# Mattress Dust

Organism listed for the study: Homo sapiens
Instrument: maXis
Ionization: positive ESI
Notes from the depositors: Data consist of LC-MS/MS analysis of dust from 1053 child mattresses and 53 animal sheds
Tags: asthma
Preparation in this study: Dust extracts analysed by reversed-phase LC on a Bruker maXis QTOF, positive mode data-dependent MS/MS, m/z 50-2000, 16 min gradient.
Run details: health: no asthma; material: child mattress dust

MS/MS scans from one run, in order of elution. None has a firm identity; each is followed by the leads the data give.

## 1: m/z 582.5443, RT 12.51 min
283.261, 10000 [C18H35O2+]
255.230, 7256 [C16H31O2+]
582.545, 2340 [C36H72NO4+ precursor]
284.264, 1781
227.197, 1475
311.293, 1443 [C20H39O2+]
256.233, 1416
285.266, 360
312.295, 303
109.102, 250
253.217, 228
281.244, 177
Annotation: Ion formula probably C36H72NO4+.

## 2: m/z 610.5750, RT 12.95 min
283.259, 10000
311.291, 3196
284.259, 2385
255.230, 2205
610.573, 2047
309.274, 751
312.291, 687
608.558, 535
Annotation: Ion formula probably C38H76NO4+. Some main peaks are unassigned, so the spectrum may be mixed.

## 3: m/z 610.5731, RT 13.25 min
283.260, 10000 [C18H35O2+]
284.263, 2847
311.290, 2791
255.228, 2214
610.572, 2163 [C38H76NO4+ precursor]
256.235, 643
285.265, 539
312.299, 341
Annotation: Ion formula probably C38H76NO4+. This scan alone may not settle the call.
Ranked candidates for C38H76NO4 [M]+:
bis(2-hexadecanoyloxyethyl)-dimethylazanium, CCCCCCCCCCCCCCCC(=O)OCC[N+](C)(C)CCOC(=O)CCCCCCCCCCCCCCC 0.26
other 0.74

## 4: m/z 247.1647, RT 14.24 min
124.087, 10000 [C6H10N3+ (loss of C6H9N3)]
148.086, 2932 [C8H10N3+ (loss of C4H9N3)]
165.112, 1219 [C8H13N4+ (loss of C4H6N2)]
107.060, 889 [C6H7N2+ (loss of C6H12N4)]
189.112, 550 [C10H13N4+ (loss of C2H6N2)]
125.089, 489
149.089, 273
230.138, 131
166.114, 116
108.061, 115
206.140, 109
Annotation: Ion formula probably C12H19N6+.

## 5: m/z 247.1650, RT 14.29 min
124.087, 10000 [C6H10N3+ (loss of C6H9N3)]
148.086, 3289 [C8H10N3+ (loss of C4H9N3)]
107.060, 1089 [C6H7N2+ (loss of C6H12N4)]
165.111, 954 [C8H13N4+ (loss of C4H6N2)]
125.089, 599
149.090, 352
189.113, 271
Annotation: Ion formula probably C12H19N6+.
